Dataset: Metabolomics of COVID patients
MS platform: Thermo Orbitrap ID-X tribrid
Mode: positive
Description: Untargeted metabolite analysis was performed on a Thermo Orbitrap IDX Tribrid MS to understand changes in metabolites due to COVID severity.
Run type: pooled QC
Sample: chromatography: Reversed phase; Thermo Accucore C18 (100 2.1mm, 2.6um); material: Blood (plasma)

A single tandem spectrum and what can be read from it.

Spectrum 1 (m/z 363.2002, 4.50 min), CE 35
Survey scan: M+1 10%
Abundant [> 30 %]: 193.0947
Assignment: Likely Levetiracetam, CCC(C(N)=O)N1CCCC1=O (C8H14N2O2, [2M+Na]+). Likely class: Carboxylic acids and derivatives. This ion alone may not settle the call.
Peaks:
- 193.0947 C8H14N2NaO2+
